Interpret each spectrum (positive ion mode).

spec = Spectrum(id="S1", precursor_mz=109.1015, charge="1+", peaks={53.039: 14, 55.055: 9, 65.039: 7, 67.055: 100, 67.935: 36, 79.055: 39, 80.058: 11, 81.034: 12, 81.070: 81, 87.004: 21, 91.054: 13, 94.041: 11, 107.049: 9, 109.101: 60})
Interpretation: Composition C8H13+; not identified further. This scan alone may not settle the call. (p = 0.96). Eluted at 8.6 min.
Chance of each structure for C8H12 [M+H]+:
5% 4-Vinylcyclohexene, C=CC1CC=CCC1
4% 1,3-Octadiene, C1=CCCCCC=C1
91% other
Annotated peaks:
53.039 C4H5+ loss of C4H8
55.055 C4H7+ loss of C4H6
65.039 C5H5+ loss of C3H8
67.055 C5H7+ loss of C3H6
79.055 C6H7+ loss of C2H6
81.070 C6H9+ loss of C2H4
109.101 precursor

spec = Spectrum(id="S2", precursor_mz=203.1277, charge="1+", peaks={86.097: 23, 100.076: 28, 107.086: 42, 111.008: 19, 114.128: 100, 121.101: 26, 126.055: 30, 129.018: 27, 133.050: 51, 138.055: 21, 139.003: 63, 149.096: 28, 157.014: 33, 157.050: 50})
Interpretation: Neutral losses: 3 H2O to 149.096. Fragments with one fitting formula: 86.097 C5H12N+. Possible markers: 86.097 (leucine or isoleucine immonium). Eluted at 8.5 min.

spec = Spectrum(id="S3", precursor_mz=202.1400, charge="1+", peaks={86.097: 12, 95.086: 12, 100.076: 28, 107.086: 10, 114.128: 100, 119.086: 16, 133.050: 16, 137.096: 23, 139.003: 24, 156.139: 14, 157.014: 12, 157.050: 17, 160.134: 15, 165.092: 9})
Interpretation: Not annotated. Eluted at 8.6 min.

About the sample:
Organism or sample type: Homo sapiens
Acquired on: Q Exactive
Method: C18 positive ESI, Q Exactive
Material: urine
Clinical group: healthy
Extract: methanol
Dataset: Amerindians UrbanizationGradient
